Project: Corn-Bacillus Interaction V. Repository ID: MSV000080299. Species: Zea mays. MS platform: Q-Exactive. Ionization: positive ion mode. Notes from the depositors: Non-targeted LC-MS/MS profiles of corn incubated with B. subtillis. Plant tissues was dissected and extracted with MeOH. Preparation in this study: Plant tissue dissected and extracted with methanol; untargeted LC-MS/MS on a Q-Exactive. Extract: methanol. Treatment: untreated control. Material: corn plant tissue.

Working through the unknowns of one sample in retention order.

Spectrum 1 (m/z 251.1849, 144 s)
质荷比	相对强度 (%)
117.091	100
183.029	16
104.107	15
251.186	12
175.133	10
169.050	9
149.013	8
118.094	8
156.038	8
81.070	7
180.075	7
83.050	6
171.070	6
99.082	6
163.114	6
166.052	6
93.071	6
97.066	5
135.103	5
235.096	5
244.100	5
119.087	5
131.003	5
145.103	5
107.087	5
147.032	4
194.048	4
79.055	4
Ion formula probably C12H27O5+. This scan alone may not settle the call. Estimated probability 0.79.
Structure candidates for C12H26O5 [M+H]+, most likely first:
  Tetrapropylene glycol, CC(O)COC(C)COC(C)COC(C)CO: 11%
  2,2'-(Oxydimethanediyl)bis(2-ethylpropane-1,3-diol), CCC(CO)(CO)COCC(CC)(CO)CO: 4%
  3,6,9,12,15-Pentaoxaheptadecane, CCOCCOCCOCCOCCOCC: 4%
  not listed: 81%
Peak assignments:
  79.055: C6H7+
  81.070: C6H9+
  83.050: C5H7O+
  93.071: C7H9+
  117.091: C6H13O2+
  175.133: C9H19O3+
  251.186: precursor

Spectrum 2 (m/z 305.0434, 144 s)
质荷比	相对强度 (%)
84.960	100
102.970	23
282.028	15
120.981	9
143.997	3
Reads as inorganic or metal-containing ion. Estimated probability 0.80.

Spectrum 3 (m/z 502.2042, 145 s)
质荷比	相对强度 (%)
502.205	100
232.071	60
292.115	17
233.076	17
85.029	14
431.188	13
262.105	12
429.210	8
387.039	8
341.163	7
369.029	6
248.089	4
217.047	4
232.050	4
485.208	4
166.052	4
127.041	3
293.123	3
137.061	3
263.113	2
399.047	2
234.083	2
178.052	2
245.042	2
C24H33NNaO9+; most likely C24H33NO9 as [M+Na]+. No structure assigned. Estimated probability 0.72.
Structure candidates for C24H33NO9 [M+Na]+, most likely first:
  COc1cc(C(NCCO)C(CO)Oc2c(OC)cc(C=CCO)cc2OC)cc(OC)c1O (in silico): 20%
  not listed: 80%
Peak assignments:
  85.029: C4H5O2+
  217.047: C10H10NaO4+
  232.071: C11H13NaO4+•
  248.089: C11H15NNaO4+
  262.105: C12H17NNaO4+
  263.113: C11H19O7+
  292.115: C13H19NNaO5+
  293.123: C12H21O8+
  341.163: C20H23NO4+•
  502.205: precursor

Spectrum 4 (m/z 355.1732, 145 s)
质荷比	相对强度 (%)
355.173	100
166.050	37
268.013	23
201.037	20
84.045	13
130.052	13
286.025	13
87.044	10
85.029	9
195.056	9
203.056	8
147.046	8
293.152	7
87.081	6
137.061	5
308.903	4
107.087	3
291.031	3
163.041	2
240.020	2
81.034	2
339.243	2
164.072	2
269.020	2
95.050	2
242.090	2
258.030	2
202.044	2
Ion formula probably C16H28NaO7+. This scan alone may not settle the call.

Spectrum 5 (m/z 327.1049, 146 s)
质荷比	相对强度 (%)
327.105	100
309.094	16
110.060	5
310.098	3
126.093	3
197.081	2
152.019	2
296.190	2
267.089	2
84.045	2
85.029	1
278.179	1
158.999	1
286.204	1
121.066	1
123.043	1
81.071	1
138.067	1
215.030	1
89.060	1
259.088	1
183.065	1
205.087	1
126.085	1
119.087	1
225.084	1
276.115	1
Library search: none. No confident formula. Losses from the precursor: H2O to 309.094. Small ions: 110.060 C6H8NO+, 85.029 C4H5O2+, 84.045 C4H6NO+.

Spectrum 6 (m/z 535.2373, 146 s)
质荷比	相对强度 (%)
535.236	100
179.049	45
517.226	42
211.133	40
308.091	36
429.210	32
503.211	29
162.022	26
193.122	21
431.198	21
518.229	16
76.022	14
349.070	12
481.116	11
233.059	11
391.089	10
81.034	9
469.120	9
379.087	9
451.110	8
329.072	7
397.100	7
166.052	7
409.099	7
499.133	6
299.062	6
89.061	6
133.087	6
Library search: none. No confident formula. Losses from the precursor: H2O to 517.226, CH4O to 503.211, C12H20O10 to 211.133. Small ions: 89.061 C4H9O2+, 81.034 C5H5O+.

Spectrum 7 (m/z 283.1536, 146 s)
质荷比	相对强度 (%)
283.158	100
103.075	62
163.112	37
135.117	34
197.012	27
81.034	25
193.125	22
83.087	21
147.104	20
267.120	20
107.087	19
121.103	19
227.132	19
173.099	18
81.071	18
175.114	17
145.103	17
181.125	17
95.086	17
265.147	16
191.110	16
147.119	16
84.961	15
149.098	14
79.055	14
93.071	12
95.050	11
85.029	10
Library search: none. Tentative formulas, best first: C15H23O5+ (score 0.12, explains 21%). Small ions: 163.112 C11H15O+, 135.117 C10H15+, 103.075 C5H11O2+, 95.050 C6H7O+, 93.071 C7H9+, 85.029 C4H5O2+, 79.055 C6H7+.

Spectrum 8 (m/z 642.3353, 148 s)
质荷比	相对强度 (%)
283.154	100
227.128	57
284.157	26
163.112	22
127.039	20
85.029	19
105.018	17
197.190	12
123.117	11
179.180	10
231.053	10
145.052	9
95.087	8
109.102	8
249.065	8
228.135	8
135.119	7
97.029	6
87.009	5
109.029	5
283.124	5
C28H52NO15+; most likely C28H48O15 as [M+NH4]+. No structure assigned. This scan alone may not settle the call. Estimated probability 0.88.
Peak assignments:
  85.029: C4H5O2+
  87.009: C3H3O3+
  95.087: C7H11+
  97.029: C5H5O2+
  105.018: C3H5O4+
  109.029: C6H5O2+
  123.117: C9H15+
  127.039: C6H7O3+
  163.112: C11H15O+
  179.180: C13H23+
  197.190: C13H25O+
  227.128: C12H19O4+
  283.154: C15H23O5+

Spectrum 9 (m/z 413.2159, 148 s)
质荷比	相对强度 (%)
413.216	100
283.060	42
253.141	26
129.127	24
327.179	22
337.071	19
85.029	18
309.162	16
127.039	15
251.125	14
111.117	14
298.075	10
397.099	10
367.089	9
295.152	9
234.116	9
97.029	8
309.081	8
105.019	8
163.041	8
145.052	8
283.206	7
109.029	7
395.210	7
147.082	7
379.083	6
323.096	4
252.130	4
Ion formula probably C21H33O8+. This scan alone may not settle the call.

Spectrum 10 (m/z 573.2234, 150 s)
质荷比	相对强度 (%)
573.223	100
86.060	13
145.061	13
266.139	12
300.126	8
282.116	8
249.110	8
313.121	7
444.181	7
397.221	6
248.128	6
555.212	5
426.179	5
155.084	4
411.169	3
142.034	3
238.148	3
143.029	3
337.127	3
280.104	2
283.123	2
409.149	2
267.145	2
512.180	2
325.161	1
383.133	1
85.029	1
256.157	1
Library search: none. Tentative formulas, best first: C24H37N4O10S+ (score 0.19, explains 96%). Losses from the precursor: H2O to 555.212, C5H7NO3 to 444.181, C6H10O5 to 411.169. Small ions: 145.061 C5H9N2O3+, 86.060 C4H8NO+, 85.029 C4H5O2+.

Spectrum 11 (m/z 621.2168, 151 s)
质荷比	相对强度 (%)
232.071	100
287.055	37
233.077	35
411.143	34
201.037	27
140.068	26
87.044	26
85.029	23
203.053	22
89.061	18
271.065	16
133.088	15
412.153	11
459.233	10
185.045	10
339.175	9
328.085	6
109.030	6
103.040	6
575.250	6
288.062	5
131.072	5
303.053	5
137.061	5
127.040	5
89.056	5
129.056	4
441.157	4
C28H38NaO14+; most likely C28H38O14 as [M+Na]+. No structure assigned. Estimated probability 0.98.
Structure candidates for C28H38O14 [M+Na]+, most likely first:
  COc1cc(C(OC2OC(CO)C(O)C(O)C2O)C(CO)Oc2c(OC)cc(C=CCO)cc2OC)cc(OC)c1O: 9%
  COc1cc(C(O)C(COC2OC(CO)C(O)C(O)C2O)Oc2c(OC)cc(CC=CO)cc2OC)cc(OC)c1O: 7%
  not listed: 84%
Peak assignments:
  85.029: C4H5O2+
  87.044: C4H7O2+
  89.061: C4H9O2+
  103.040: C4H7O3+
  127.040: C6H7O3+
  185.045: C8H9O5+
  201.037: C6H10NaO6+
  203.053: C6H12NaO6+
  232.071: C11H13NaO4+•
  233.077: C11H14NaO4+
  271.065: C8H15O10+
  287.055: C15H11O6+
  339.175: C25H23O+
  411.143: C21H24NaO7+
  441.157: C15H30NaO13+

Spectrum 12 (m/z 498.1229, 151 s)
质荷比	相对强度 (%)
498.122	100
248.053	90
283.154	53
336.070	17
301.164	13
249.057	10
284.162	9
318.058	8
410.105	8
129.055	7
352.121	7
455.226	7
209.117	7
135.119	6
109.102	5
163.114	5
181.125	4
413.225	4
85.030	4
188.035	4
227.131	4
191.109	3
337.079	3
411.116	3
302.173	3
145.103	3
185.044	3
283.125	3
Ion formula probably C19H25NNaO13+. Estimated probability 0.51.
Peak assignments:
  129.055: C6H9O3+
  209.117: C12H17O3+
  248.053: C10H11NNaO5+
  283.154: C15H23O5+
  318.058: C13H13NNaO7+
  336.070: C13H15NNaO8+
  410.105: C16H21NNaO10+
  498.122: precursor

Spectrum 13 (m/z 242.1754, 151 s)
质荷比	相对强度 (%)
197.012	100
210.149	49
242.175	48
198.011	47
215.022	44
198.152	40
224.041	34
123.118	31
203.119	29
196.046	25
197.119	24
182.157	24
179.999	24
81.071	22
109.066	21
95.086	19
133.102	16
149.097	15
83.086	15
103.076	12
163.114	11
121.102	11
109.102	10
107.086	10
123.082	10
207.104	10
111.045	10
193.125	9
Ion formula C13H24NO3+; adduct and structure open. This scan alone may not settle the call. Much of the strong signal is not assigned to this ion.

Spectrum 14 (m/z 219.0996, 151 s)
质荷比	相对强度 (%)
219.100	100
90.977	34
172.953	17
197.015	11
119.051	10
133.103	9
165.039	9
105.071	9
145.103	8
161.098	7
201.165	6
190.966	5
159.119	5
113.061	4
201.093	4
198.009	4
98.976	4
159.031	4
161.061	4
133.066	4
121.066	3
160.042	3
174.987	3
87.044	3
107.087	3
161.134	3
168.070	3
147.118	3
Ion formula C11H16NaO3+; adduct and structure open. This ion alone may not settle the call.

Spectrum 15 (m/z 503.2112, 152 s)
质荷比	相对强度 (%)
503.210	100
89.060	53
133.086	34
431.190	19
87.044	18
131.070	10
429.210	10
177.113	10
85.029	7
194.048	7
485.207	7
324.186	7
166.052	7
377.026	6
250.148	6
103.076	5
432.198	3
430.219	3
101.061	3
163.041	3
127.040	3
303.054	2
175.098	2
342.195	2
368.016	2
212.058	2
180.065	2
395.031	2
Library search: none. No confident formula. Losses from the precursor: C2H2O3 to 429.210. Small ions: 133.086 C6H13O3+, 131.070 C6H11O3+, 89.060 C4H9O2+, 87.044 C4H7O2+, 85.029 C4H5O2+.

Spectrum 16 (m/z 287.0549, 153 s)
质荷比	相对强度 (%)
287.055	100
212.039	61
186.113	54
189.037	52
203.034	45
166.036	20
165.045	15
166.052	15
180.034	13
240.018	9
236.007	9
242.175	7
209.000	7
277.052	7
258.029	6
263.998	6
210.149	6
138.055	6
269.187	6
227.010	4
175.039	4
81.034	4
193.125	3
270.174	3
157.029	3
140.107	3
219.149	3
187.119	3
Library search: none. No confident formula. Small ions: 138.055 C7H8NO2+, 81.034 C5H5O+.

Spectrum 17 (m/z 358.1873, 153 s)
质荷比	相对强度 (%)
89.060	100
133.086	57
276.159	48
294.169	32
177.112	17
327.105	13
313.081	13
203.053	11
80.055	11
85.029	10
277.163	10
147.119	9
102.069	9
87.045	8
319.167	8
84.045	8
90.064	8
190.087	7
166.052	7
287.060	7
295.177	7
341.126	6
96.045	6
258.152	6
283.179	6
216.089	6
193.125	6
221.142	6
Ion formula C17H28NO7+; adduct and structure open. This scan alone may not settle the call. Estimated probability 0.93.
Peak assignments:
  84.045: C4H6NO+
  85.029: C4H5O2+
  87.045: C4H7O2+
  89.060: C4H9O2+
  96.045: C5H6NO+
  133.086: C6H13O3+
  177.112: C8H17O4+
  190.087: C11H12NO2+
  276.159: C16H22NO3+
  294.169: C16H24NO4+

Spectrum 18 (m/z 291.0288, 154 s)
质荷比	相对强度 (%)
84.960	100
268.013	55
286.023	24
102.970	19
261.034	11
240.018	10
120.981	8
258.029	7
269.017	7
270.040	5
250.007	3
Probably not a sample metabolite as such: calcium adduct ion, CaC11H11N2O5+. Estimated probability 0.65.

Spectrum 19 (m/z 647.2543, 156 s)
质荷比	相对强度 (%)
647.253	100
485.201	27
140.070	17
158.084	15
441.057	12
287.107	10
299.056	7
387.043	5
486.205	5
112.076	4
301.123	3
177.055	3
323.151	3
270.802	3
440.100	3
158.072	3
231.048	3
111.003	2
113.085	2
Ion formula probably C27H44NaO16+. This scan alone may not settle the call.
